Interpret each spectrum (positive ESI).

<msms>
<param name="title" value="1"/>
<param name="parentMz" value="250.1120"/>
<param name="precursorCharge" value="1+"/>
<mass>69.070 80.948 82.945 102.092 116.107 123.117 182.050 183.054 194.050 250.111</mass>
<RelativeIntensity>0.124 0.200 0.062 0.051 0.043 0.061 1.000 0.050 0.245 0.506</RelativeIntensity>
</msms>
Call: [M+H]+ of C11H15N5S; best candidate, uncertain: N-(3-methylbut-2-enyl)-2-methylsulfanyl-7H-purin-6-amine, CSc1nc(NCC=C(C)C)c2[nH]cnc2n1. RT = 3.0 min.
Peak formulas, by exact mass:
  m/z 69.070 C5H9+ loss of C6H7N5S
  m/z 182.050 C6H8N5S+ loss of C5H8
  m/z 194.050 C7H8N5S+ loss of C4H8
  m/z 250.111 precursor
Ranked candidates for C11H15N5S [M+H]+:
  N-(3-methylbut-2-enyl)-2-methylsulfanyl-7H-purin-6-amine, CSc1nc(NCC=C(C)C)c2[nH]cnc2n1 0.59
  none of these 0.41

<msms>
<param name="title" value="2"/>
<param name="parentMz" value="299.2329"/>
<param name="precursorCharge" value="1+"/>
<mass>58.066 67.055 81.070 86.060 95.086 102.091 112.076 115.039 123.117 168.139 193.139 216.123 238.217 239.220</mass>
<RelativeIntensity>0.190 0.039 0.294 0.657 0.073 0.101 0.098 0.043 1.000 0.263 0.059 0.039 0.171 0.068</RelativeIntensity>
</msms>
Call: Tentative composition C16H31N2O3+. Another ion of the same compound would help confirm this. RT = 3.0 min.
Peak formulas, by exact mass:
  m/z 58.066 C3H8N+
  m/z 81.070 C6H9+
  m/z 86.060 C4H8NO+
  m/z 95.086 C7H11+
  m/z 102.091 C5H12NO+ loss of C11H19NO2
  m/z 112.076 C6H10NO+ loss of C10H21NO2
  m/z 115.039 C5H7O3+ loss of C11H24N2
  m/z 123.117 C9H15+ loss of C7H16N2O3
  m/z 168.139 C10H18NO+ loss of C6H13NO2
  m/z 238.217 C15H28NO+ loss of CH3NO2

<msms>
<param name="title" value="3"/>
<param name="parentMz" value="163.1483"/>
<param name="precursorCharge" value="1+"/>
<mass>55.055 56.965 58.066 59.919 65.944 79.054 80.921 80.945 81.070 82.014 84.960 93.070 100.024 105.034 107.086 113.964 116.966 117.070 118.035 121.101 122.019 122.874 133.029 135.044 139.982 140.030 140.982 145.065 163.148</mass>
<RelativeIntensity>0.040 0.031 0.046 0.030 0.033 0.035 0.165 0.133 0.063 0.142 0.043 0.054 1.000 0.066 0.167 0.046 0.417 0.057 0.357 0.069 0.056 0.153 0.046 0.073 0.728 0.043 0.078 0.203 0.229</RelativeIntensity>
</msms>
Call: Ion formula C12H19+; adduct and structure open. This scan alone may not settle the call. Much of the strong signal is not assigned to this ion. RT = 2.8 min

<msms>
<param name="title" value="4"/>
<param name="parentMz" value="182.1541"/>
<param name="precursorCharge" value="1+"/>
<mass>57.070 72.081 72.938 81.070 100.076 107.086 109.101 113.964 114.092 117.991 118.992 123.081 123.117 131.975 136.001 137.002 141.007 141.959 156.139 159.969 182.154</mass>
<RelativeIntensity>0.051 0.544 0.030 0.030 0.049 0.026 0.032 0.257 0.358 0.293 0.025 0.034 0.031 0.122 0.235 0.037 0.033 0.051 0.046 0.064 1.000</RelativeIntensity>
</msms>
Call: Ion formula C11H20NO+; adduct and structure open. Another ion of the same compound would help confirm this. RT = 3.0 min

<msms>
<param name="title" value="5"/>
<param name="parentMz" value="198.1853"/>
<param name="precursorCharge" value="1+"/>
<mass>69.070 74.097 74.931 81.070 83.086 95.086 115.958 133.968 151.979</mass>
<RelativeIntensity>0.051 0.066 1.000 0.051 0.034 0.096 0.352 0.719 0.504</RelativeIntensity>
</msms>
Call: Ion formula C12H24NO+; adduct and structure open. This scan alone may not settle the call. Much of the strong signal is not assigned to this ion. RT = 3.1 min

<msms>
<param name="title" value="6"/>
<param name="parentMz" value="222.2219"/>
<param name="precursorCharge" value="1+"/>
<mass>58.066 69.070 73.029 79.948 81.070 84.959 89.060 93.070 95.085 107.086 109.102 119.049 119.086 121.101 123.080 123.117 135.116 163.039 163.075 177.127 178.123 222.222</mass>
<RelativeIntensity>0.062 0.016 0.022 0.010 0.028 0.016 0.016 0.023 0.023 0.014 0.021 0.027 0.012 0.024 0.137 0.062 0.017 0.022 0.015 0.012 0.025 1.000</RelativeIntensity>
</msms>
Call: Tentative composition C15H28N+. RT = 2.9 min.
Peak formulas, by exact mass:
  m/z 58.066 C3H8N+ loss of C12H20
  m/z 69.070 C5H9+ loss of C10H19N
  m/z 81.070 C6H9+ loss of C9H19N
  m/z 93.070 C7H9+ loss of C8H19N
  m/z 95.085 C7H11+ loss of C8H17N
  m/z 107.086 C8H11+ loss of C7H17N
  m/z 109.102 C8H13+ loss of C7H15N
  m/z 119.086 C9H11+ loss of C6H17N
  m/z 121.101 C9H13+ loss of C6H15N
  m/z 123.117 C9H15+ loss of C6H13N
  m/z 135.116 C10H15+ loss of C5H13N
  m/z 222.222 precursor
Ranked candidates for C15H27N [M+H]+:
  halichonadin F, CC1CCC2C1C1C(CCC2(C)N)C1(C)C 0.09
  C=C(C)C1CCC2(C)CCCC(C)(N)C2C1 0.06
  none of these 0.85

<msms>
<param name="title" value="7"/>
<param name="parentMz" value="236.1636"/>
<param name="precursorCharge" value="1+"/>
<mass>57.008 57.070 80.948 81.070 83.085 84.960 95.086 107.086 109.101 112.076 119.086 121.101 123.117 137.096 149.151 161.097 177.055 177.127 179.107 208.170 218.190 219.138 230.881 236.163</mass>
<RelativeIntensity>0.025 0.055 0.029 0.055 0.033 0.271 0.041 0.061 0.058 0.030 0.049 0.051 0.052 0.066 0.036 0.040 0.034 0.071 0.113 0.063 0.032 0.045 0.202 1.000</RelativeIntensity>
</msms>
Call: Neutral losses: NH3 to 219.138. Low-mass fragments fit 137.096 C9H13O+, 123.117 C9H15+, 121.101 C9H13+, 119.086 C9H11+, 112.076 C6H10NO+, 109.101 C8H13+, 107.086 C8H11+, 95.086 C7H11+, 83.085 C6H11+, 81.070 C6H9+, 57.070 C4H9+. RT = 3.0 min

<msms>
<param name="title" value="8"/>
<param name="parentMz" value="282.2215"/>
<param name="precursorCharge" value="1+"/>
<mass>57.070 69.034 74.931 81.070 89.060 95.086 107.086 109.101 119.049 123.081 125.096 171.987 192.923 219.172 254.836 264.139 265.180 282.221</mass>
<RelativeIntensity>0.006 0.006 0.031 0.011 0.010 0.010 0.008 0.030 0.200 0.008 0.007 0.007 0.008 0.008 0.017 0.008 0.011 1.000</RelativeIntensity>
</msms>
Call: Tentative composition C20H28N+. Another ion of the same compound would help confirm this. RT = 3.1 min

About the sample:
Source given for the study: environmental samples
MS platform: Q Exactive
Preparation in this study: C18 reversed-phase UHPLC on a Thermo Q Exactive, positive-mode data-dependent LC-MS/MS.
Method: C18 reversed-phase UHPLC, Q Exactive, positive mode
Study: EMP 500 Metabolomics
Keywords: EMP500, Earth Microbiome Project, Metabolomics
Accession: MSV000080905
